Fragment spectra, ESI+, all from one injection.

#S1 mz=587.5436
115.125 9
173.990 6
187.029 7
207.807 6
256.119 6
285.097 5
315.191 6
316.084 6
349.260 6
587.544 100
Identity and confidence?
Ion formula C36H72N2NaO2+; adduct and structure open. Another ion of the same compound would help confirm this. Eluted at 734 s.

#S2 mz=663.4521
247.202 17
439.206 23 C26H32O4P+
440.197 15
441.216 15 C26H34O4P+
495.264 100 C30H40O4P+
496.274 33
551.330 45 C34H48O4P+
552.333 26
607.394 15 C38H56O4P+
608.392 34
Annotation?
Tentatively Tris(2,4-di-tert-butylphenyl)phosphate, CC(C)(C)c1ccc(OP(=O)(Oc2ccc(C(C)(C)C)cc2C(C)(C)C)Oc2ccc(C(C)(C)C)cc2C(C)(C)C)c(C(C)(C)C)c1 (C42H63O4P, [M+H]+). Class: Organic phosphoric acids and derivatives. Confidence 0.52. Eluted at 657 s.
Structure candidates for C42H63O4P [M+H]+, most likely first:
  Tris(2,4-di-tert-butylphenyl)phosphate, CC(C)(C)c1ccc(OP(=O)(Oc2ccc(C(C)(C)C)cc2C(C)(C)C)Oc2ccc(C(C)(C)C)cc2C(C)(C)C)c(C(C)(C)C)c1 52%
  tris(2,6-ditert-butylphenyl) phosphate, CC(C)(C)c1cccc(C(C)(C)C)c1OP(=O)(Oc1c(C(C)(C)C)cccc1C(C)(C)C)Oc1c(C(C)(C)C)cccc1C(C)(C)C 10%
  tris(2,3-ditert-butylphenyl) phosphate, CC(C)(C)c1cccc(OP(=O)(Oc2cccc(C(C)(C)C)c2C(C)(C)C)Oc2cccc(C(C)(C)C)c2C(C)(C)C)c1C(C)(C)C 3%
  tris(2,5-ditert-butylphenyl) phosphate, CC(C)(C)c1ccc(C(C)(C)C)c(OP(=O)(Oc2cc(C(C)(C)C)ccc2C(C)(C)C)Oc2cc(C(C)(C)C)ccc2C(C)(C)C)c1 3%
  not listed 32%

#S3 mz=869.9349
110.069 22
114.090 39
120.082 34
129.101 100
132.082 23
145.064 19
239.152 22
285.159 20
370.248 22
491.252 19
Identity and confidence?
By mass alone: 120.082 C8H10N+. Possible markers: 120.082 (phenylalanine immonium). No confident formula. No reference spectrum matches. Eluted at 281 s.

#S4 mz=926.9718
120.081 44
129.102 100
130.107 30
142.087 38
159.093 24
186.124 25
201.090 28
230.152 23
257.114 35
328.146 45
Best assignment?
By mass alone: 120.081 C8H10N+. Possible markers: 120.081 (phenylalanine immonium). No confident formula. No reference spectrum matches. Eluted at 276 s.

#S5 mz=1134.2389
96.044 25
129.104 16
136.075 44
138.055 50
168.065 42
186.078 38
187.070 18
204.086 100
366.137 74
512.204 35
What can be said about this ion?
By mass alone: 129.104 C6H13N2O+. No confident formula. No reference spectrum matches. Eluted at 292 s.

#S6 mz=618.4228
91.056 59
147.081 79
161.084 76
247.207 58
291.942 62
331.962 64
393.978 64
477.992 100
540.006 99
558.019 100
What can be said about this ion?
Best ion formula, uncertain: C32H60NO10+. The call may need more than this one scan. Much of the strong signal is not assigned to this ion. Eluted at 455 s.

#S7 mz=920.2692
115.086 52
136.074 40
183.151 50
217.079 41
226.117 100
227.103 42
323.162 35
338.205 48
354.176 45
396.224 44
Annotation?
By mass alone: 115.086 C5H11N2O+. No confident formula. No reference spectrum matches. Eluted at 309 s.

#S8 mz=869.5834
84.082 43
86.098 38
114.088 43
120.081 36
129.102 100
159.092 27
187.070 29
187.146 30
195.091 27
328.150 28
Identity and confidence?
By mass alone: 86.098 C5H12N+, 84.082 C5H10N+. Possible markers: 86.098 (leucine or isoleucine immonium), 84.082 (lysine or pipecolate immonium). No confident formula. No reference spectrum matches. Eluted at 273 s.

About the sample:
Sample origin: Homo sapiens
Instrument: maXis
This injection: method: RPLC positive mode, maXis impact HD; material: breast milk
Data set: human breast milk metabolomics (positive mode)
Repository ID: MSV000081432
